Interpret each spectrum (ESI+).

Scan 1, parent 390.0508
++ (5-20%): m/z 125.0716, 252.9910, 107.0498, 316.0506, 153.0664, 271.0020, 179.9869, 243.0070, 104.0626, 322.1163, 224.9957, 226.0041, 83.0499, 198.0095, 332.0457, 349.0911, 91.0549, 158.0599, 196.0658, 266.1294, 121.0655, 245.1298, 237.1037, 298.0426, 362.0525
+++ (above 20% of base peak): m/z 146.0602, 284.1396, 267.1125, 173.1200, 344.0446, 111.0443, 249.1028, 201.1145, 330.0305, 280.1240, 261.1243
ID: Mass differences fit CH2O2 to 344.0446, C2H4O2 to 330.0305, C2H2O3 to 316.0506. Low-mass fragments fit 153.0664 C7H9N2O2+, 125.0716 C6H9N2O+, 121.0655 C8H9O+, 111.0443 C6H7O2+, 107.0498 C7H7O+, 91.0549 C7H7+, 83.0499 C5H7O+. RT = 3.6 min

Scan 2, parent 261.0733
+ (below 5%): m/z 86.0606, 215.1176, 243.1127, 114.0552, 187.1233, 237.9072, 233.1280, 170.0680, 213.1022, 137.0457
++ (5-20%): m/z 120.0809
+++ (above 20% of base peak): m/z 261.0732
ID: Low-mass fragments fit 114.0552 C5H8NO2+, 86.0606 C4H8NO+. RT = 3.6 min

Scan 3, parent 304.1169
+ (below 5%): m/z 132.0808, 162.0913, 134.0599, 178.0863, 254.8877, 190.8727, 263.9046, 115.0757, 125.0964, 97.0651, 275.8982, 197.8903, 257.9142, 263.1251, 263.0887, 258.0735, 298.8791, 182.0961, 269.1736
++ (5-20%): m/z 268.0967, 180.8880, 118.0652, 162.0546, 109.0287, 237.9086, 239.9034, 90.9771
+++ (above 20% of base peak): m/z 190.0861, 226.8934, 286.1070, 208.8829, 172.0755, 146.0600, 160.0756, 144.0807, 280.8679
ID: Mass differences fit H2O to 286.1070, 2 H2O to 268.0967, C5H8O4 to 172.0755. Low-mass fragments fit 144.0807 C10H10N+, 118.0652 C8H8N+, 109.0287 C6H5O2+. RT = 3.7 min

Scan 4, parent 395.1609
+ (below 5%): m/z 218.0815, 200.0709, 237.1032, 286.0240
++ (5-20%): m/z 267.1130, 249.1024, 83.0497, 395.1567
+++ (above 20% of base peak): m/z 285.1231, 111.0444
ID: Ranked ion formulas (unconfirmed): C22H23N2O5+, score 0.65. If right, neutral C22H22N2O5, [M+H]+. Assuming C22H23N2O5+: peaks explained: 285.1231 C16H17N2O3+, 267.1130 C16H15N2O2+, 249.1024 C16H13N2O+, 218.0815 C12H12NO3+, 111.0444 C6H7O2+, 83.0497 C5H7O+. Mass differences fit C6H10O4 to 249.1024. RT = 3.7 min

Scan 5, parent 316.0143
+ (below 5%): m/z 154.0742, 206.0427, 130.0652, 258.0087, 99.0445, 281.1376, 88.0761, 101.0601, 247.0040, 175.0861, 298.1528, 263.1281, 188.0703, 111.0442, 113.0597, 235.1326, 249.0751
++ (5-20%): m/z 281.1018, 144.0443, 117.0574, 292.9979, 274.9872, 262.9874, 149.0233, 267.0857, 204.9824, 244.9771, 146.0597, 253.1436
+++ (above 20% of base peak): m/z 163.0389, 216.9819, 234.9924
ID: Reads as calcium adduct ion (CaC10H13N2O5Cl+). RT = 3.8 min

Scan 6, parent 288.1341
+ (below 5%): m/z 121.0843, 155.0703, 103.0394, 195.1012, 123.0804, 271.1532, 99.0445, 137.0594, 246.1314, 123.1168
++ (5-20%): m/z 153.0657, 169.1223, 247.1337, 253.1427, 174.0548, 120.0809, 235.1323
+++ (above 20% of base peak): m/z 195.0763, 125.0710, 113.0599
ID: Tentative composition C15H18N3O3+. RT = 3.8 min.
Peaks: m/z 113.0599 C6H9O2+; m/z 120.0809 C8H10N+; m/z 125.0710 C6H9N2O+; m/z 153.0657 C7H9N2O2+; m/z 174.0548 C10H8NO2+; m/z 195.0763 C9H11N2O3+ (C6H7N lost)

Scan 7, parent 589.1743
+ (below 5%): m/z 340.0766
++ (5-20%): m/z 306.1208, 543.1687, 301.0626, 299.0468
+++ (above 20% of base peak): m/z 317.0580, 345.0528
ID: Not annotated. RT = 3.8 min

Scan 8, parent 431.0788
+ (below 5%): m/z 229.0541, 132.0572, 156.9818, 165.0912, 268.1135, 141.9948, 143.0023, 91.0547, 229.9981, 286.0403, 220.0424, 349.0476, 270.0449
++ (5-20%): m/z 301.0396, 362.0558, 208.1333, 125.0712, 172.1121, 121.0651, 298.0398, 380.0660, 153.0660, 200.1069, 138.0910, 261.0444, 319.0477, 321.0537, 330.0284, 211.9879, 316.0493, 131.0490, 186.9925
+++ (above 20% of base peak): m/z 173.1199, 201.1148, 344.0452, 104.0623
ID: Low-mass fragments fit 172.1121 C12H14N+, 153.0660 C7H9N2O2+, 125.0712 C6H9N2O+, 121.0651 C8H9O+. RT = 3.8 min

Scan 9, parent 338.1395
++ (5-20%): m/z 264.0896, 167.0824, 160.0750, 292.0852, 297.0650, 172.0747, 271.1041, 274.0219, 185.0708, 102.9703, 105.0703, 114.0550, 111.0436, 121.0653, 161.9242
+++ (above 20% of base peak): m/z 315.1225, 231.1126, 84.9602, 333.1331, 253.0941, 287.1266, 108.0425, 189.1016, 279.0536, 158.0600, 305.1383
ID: Low-mass fragments fit 121.0653 C8H9O+, 114.0550 C5H8NO2+, 105.0703 C8H9+. RT = 3.9 min

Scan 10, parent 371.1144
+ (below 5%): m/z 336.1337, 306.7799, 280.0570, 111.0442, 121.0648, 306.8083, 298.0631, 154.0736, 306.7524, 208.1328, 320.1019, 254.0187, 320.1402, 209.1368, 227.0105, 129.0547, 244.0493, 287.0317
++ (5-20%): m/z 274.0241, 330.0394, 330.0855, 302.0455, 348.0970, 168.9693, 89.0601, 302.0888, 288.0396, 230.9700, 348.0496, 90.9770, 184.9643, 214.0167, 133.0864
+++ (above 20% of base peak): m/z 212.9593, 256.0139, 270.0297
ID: Reads as iron adduct ion (FeC16H27O6+). RT = 3.9 min

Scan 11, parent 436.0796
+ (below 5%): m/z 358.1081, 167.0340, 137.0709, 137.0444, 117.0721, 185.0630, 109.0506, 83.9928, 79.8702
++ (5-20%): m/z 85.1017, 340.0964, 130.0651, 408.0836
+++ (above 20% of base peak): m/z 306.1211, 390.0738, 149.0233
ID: Ranked ion formulas (unconfirmed): C16H19N3NaO8S+, score 0.09. Mass differences fit CH2O2 to 390.0738. Low-mass fragments fit 130.0651 C9H8N+, 85.1017 C6H13+. RT = 4.0 min

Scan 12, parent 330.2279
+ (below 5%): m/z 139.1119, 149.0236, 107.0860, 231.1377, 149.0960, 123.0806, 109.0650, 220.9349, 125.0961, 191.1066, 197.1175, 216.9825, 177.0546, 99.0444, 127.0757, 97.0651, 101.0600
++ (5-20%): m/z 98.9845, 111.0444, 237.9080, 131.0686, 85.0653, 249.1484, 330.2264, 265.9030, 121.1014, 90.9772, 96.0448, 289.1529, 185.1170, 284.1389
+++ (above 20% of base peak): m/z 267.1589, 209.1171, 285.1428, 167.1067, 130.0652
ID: Tentative composition C17H32NO5+. RT = 4.1 min.
Peaks: m/z 85.0653 C5H9O+; m/z 107.0860 C8H11+; m/z 109.0650 C7H9O+; m/z 111.0444 C6H7O2+; m/z 121.1014 C9H13+; m/z 123.0806 C8H11O+; m/z 139.1119 C9H15O+; m/z 149.0236 C8H5O3+; m/z 149.0960 C10H13O+; m/z 167.1067 C10H15O2+; m/z 185.1170 C10H17O3+; m/z 231.1377 C15H19O2+ (C2H13NO3 lost); m/z 249.1484 C15H21O3+ (C2H11NO2 lost); m/z 267.1589 C15H23O4+ (C2H9NO lost); m/z 330.2264 C17H32NO5+ precursor

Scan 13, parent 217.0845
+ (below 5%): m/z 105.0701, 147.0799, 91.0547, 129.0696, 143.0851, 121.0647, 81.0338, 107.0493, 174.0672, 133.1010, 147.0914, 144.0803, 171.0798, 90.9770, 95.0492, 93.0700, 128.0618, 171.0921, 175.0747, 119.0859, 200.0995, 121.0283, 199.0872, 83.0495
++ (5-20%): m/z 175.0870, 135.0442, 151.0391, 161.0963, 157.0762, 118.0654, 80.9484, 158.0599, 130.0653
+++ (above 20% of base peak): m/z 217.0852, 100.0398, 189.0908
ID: Mass differences fit CH2O2 to 171.0798, C2H2O3 to 143.0851. Low-mass fragments fit 171.0921 C11H11N2+, 157.0762 C10H9N2+, 147.0914 C9H11N2+, 144.0803 C10H10N+, 143.0851 C11H11+, 133.1010 C10H13+, 129.0696 C10H9+, 121.0647 C8H9O+, 119.0859 C9H11+, 107.0493 C7H7O+, 105.0701 C8H9+, 95.0492 C6H7O+, 93.0700 C7H9+, 91.0547 C7H7+, 83.0495 C5H7O+, 81.0338 C5H5O+. RT = 4.1 min

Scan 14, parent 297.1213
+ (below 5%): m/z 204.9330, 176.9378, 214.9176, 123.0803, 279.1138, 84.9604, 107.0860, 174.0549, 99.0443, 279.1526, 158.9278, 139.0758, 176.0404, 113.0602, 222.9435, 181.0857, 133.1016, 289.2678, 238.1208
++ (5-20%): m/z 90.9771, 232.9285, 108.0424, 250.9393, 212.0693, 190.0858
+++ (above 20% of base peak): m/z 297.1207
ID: The ion is C15H18N2NaO3+. This ion alone may not settle the call. RT = 4.1 min

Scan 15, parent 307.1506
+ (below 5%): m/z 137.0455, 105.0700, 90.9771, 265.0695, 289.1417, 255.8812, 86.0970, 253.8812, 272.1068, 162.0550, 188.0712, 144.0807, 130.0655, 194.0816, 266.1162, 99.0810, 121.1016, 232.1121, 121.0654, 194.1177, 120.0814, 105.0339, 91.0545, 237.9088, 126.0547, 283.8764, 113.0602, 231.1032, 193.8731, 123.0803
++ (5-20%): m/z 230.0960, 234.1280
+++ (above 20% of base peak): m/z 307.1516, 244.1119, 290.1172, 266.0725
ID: Low-mass fragments fit 105.0700 C8H9+, 86.0970 C5H12N+. RT = 4.2 min

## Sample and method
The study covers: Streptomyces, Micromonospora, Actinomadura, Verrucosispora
Mass spectrometer: Q Exactive
Preparation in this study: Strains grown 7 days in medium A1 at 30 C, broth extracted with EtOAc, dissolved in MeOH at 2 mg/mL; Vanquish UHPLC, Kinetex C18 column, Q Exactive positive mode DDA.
Medium: medium A1
Extract: ethyl acetate
Strain: PTE-039
Method: Q Exactive, C18, positive mode
Material: bacterial culture crude extract
Time: 7 days
Data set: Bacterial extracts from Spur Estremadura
